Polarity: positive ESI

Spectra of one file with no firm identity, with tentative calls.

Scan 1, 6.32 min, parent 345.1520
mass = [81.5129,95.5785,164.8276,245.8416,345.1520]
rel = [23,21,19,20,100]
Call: Best ion formula, uncertain: C14H26NaO8+. This ion alone may not settle the call.

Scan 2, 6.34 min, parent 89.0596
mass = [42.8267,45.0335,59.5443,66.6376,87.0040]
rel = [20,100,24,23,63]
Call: Composition C4H9O2+; not identified further. This ion alone may not settle the call. Some main peaks are unassigned, so the spectrum may be mixed.

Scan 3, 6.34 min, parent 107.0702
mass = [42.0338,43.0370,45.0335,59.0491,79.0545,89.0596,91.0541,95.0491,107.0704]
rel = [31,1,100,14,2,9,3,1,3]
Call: [M+H]+ of C4H10O3, probably Diethylene glycol, OCCOCCO. Class: Organooxygen compounds.
Ranked candidates for C4H10O3 [M+H]+: Diethylene glycol, OCCOCCO, p=81%; something else, p=19%
Assigned peaks: 107.0704 precursor; 89.0596 C4H9O2+ (H2O lost); 59.0491 C3H7O+ (CH4O2 lost); 45.0335 C2H5O+ (C2H6O2 lost)

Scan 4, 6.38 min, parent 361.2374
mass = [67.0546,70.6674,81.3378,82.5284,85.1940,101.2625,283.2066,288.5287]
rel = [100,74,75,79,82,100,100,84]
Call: Composition C22H33O4+; not identified further. This ion alone may not settle the call. Some main peaks are unassigned, so the spectrum may be mixed.

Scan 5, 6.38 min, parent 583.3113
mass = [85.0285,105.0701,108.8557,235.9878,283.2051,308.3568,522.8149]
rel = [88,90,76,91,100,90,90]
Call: Best ion formula, uncertain: C30H47O11+. Some main peaks are unassigned, so the spectrum may be mixed.

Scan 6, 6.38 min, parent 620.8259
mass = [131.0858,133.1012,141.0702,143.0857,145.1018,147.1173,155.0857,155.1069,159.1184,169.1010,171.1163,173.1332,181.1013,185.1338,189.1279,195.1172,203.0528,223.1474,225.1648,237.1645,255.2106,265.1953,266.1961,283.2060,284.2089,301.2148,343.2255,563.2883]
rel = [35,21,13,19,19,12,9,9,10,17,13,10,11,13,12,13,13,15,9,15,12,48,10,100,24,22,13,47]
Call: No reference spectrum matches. Formula: undetermined. Low-mass fragments fit 169.1010 C13H13+, 155.1069 C9H15O2+, 155.0857 C12H11+, 147.1173 C11H15+, 143.0857 C11H11+, 141.0702 C11H9+, 133.1012 C10H13+, 131.0858 C10H11+.

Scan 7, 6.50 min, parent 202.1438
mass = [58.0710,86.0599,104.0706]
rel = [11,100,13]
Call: Ion C10H20NO3+, likely [M+H]+ of C10H19NO3; structure open.
Assigned peaks: 104.0706 C4H10NO2+ (C6H10O lost); 86.0599 C4H8NO+

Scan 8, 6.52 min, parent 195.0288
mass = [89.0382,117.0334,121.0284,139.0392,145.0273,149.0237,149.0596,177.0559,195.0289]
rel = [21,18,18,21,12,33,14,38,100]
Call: Ion C9H7O5+, likely [M+H]+ of C9H6O5; structure open.
Ranked candidates for C9H6O5 [M+H]+: 3,7,8-trihydroxychromen-2-one, O=c1oc2c(O)c(O)ccc2cc1O, p=14%; 6,7,8-trihydroxycoumarin, O=c1ccc2cc(O)c(O)c(O)c2o1, p=8%; 3,6,7-Trihydroxycoumarin, O=c1oc2cc(O)c(O)cc2cc1O, p=5%; something else, p=73%
Assigned peaks: 195.0289 precursor; 149.0237 C8H5O3+ (CH2O2 lost); 139.0392 C7H7O3+ (C2O2 lost); 121.0284 C7H5O2+ (C2H2O3 lost); 117.0334 C8H5O+ (CH2O4 lost); 89.0382 C7H5+

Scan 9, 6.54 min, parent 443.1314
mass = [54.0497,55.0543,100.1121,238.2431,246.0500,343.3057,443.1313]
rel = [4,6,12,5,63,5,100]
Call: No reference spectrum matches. Formula: undetermined. Low-mass fragments fit 100.1121 C6H14N+, 55.0543 C4H7+.

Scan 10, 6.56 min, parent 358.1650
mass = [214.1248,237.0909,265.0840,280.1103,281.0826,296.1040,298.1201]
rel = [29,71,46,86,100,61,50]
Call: Best ion formula, uncertain: C20H24NO5+.
Assigned peaks: 298.1201 C18H18O4+•; 296.1040 C18H16O4+•; 280.1103 C18H16O3+•; 237.0909 C16H13O2+

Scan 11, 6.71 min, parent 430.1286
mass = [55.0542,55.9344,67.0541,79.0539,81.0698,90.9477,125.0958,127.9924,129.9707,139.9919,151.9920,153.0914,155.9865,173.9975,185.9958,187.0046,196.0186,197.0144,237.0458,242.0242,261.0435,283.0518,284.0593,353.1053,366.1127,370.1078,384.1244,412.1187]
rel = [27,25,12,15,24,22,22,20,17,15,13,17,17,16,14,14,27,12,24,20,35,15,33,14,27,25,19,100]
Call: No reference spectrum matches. Formula: undetermined. Losses from the precursor: H2O to 412.1187, CH2O2 to 384.1244, C2H4O2 to 370.1078, CH2O2 + H2O to 366.1127. Low-mass fragments fit 153.0914 C9H13O2+, 125.0958 C8H13O+, 81.0698 C6H9+, 79.0539 C6H7+, 67.0541 C5H7+, 55.0542 C4H7+.

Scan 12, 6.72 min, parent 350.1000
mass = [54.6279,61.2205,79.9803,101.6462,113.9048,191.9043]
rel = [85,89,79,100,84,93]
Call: Composition C18H17NNaO5+; not identified further. This ion alone may not settle the call. Some main peaks are unassigned, so the spectrum may be mixed.

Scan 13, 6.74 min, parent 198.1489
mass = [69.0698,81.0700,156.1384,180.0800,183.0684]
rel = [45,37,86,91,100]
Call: Ion C11H20NO2+, likely [M+H]+ of C11H19NO2; structure open.

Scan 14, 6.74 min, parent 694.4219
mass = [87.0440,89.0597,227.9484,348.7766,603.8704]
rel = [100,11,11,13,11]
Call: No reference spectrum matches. Formula: undetermined. Low-mass fragments fit 89.0597 C4H9O2+, 87.0440 C4H7O2+.

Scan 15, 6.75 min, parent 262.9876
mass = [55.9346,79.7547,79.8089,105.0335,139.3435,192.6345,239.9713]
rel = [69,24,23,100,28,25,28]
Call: Likely inorganic or metal-containing ion.

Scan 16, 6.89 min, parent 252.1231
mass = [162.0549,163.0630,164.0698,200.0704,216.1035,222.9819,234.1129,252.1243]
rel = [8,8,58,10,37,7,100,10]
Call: Ion C13H18NO4+, likely [M+H]+ of C13H17NO4; structure open.
Assigned peaks: 252.1243 precursor; 234.1129 C13H16NO3+ (H2O lost); 200.0704 C12H10NO2+ (CH8O2 lost); 164.0698 C9H10NO2+ (C4H8O2 lost); 162.0549 C9H8NO2+ (C4H10O2 lost)

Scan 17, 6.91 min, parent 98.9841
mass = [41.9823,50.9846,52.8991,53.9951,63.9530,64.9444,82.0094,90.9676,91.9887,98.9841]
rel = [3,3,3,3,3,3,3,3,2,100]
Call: Composition H4O4P+; not identified further. May be an in-source fragment.

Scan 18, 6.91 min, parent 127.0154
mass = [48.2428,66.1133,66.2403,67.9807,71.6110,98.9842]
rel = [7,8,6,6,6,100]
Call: Composition C2H8O4P+; not identified further. May be an in-source fragment.
Assigned peaks: 98.9842 H4O4P+ (C2H4 lost)

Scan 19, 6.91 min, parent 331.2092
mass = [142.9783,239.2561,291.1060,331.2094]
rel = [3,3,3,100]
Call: Composition C15H32NaO6+; not identified further. This ion alone may not settle the call.
